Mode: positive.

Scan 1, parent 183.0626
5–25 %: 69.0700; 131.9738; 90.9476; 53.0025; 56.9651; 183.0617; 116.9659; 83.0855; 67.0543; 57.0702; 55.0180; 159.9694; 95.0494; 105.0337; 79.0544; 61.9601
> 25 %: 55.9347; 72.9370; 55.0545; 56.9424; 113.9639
Composition C7H12NaO4+; not identified further. Some main peaks are unassigned, so the spectrum may be mixed. RT = 179 s

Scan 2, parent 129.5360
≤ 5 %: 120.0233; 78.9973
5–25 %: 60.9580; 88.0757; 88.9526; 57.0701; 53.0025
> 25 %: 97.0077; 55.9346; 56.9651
No confident match or formula. RT = 182 s

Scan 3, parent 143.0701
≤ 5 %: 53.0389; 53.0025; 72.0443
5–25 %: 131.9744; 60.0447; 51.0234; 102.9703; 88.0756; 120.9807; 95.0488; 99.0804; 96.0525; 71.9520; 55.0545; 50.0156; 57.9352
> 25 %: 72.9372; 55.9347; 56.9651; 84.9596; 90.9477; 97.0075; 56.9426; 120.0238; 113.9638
Best ion formula, uncertain: C7H11O3+. This ion alone may not settle the call. Some main peaks are unassigned, so the spectrum may be mixed. RT = 183 s

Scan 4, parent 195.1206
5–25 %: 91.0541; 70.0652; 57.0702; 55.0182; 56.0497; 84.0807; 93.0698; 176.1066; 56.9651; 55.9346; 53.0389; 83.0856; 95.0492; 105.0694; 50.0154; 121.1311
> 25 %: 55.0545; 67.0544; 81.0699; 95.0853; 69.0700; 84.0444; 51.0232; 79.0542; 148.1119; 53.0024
Best ion formula, uncertain: C11H16NO2+. What was isolated is the M+1 isotope of that ion. RT = 240 s

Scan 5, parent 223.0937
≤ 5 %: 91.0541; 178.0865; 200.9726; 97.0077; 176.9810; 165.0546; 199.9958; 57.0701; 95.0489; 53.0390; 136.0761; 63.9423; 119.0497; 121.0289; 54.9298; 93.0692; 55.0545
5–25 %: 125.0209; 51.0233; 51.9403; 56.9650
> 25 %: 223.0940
Likely formula C10H16O4 ([M+Na]+, ion C10H16NaO4+). RT = 259 s.
Fragment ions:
  223.0940 C10H16NaO4+ (precursor)
  125.0209 C4H6NaO3+
  121.0289 C7H5O2+
  119.0497 C8H7O+
  95.0489 C6H7O+
  93.0692 C7H9+
  91.0541 C7H7+
  57.0701 C4H9+
  55.0545 C4H7+
  53.0390 C4H5+
  51.0233 C4H3+

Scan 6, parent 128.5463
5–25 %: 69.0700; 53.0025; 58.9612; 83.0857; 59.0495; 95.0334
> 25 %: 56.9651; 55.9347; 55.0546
Likely inorganic or metal-containing ion. RT = 260 s

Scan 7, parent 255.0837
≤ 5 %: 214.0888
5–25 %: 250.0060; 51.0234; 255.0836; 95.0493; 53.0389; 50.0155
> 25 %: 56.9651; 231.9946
By mass alone: 95.0493 C6H7O+, 53.0389 C4H5+, 51.0234 C4H3+. RT = 277 s

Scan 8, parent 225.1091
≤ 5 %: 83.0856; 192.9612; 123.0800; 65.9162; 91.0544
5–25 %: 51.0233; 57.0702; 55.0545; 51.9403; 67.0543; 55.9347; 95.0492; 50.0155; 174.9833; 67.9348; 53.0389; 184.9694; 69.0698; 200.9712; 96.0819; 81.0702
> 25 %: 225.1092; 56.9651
By mass alone: 83.0856 C6H11+, 81.0702 C6H9+, 69.0698 C5H9+, 67.0543 C5H7+, 57.0702 C4H9+, 55.0545 C4H7+, 53.0389 C4H5+. RT = 293 s

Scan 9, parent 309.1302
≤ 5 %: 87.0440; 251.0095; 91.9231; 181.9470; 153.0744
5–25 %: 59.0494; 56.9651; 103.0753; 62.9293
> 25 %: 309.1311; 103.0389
By mass alone: 103.0753 C5H11O2+, 103.0389 C4H7O3+, 87.0440 C4H7O2+, 59.0494 C3H7O+. RT = 302 s

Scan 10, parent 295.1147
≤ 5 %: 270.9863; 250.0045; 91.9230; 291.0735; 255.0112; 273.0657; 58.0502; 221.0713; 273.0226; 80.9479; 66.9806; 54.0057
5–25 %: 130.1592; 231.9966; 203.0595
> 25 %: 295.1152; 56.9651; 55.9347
Best ion formula, uncertain: C13H20NaO6+. This ion alone may not settle the call. RT = 322 s

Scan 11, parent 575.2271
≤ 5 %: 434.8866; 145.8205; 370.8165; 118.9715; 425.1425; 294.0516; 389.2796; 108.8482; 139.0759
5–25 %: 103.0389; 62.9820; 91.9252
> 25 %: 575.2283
By mass alone: 139.0759 C8H11O2+, 103.0389 C4H7O3+. RT = 354 s

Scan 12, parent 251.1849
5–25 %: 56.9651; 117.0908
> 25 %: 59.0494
[M+H]+ of C12H26O5; best candidate, uncertain: Tetrapropylene glycol, CC(O)COC(C)COC(C)COC(C)CO. RT = 380 s.
Fragment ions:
  117.0908 C6H13O2+
  59.0494 C3H7O+
Ranked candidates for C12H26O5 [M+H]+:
  0.52 Tetrapropylene glycol, CC(O)COC(C)COC(C)COC(C)CO
  0.07 CC(O)COCC(C)OC(C)COCC(C)O
  0.06 1-[2-[2-(2-hydroxypropoxy)propoxy]propoxy]propan-2-ol, CC(O)COCC(C)OCC(C)OCC(C)O
  0.04 3-[3-[3-(3-hydroxypropoxy)propoxy]propoxy]propan-1-ol, OCCCOCCCOCCCOCCCO
  0.31 something else

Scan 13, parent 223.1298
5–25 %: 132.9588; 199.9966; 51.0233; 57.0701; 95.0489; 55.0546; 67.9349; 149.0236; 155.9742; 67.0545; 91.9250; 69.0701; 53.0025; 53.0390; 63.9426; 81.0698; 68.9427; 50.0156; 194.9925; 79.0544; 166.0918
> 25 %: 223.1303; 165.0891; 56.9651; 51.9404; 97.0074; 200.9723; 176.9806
Best ion formula, uncertain: C11H20NaO3+. This spectrum alone may not be enough to confirm it. Some main peaks are unassigned, so the spectrum may be mixed. RT = 414 s

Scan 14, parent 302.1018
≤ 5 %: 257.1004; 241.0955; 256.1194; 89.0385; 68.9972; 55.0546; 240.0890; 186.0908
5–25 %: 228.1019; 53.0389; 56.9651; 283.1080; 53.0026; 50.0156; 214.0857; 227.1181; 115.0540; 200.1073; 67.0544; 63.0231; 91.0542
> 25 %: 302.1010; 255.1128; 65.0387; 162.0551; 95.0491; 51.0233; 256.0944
Best ion formula, uncertain: C16H16NO5+. RT = 419 s.
Fragment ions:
  302.1010 C16H16NO5+ (precursor)
  228.1019 C14H14NO2+
  214.0857 C13H12NO2+
  200.1073 C13H14NO+
  186.0908 C12H12NO+
  162.0551 C9H8NO2+
  115.0540 C9H7+
  95.0491 C6H7O+
  91.0542 C7H7+
  89.0385 C7H5+
  68.9972 C3HO2+
  67.0544 C5H7+
  65.0387 C5H5+
  63.0231 C5H3+
  55.0546 C4H7+
  53.0389 C4H5+
  53.0026 C3HO+
  51.0233 C4H3+
  50.0156 C4H2+•

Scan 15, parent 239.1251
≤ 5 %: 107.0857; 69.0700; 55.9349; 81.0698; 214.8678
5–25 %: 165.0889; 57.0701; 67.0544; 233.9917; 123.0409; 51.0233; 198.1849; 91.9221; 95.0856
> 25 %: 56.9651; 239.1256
Best ion formula, uncertain: C11H20NaO4+. This spectrum alone may not be enough to confirm it. Some main peaks are unassigned, so the spectrum may be mixed. RT = 434 s

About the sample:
Organism: Homo sapiens
Mass spectrometer: Q Exactive
Clinical group: first episode psychosis
Material: plasma
Study: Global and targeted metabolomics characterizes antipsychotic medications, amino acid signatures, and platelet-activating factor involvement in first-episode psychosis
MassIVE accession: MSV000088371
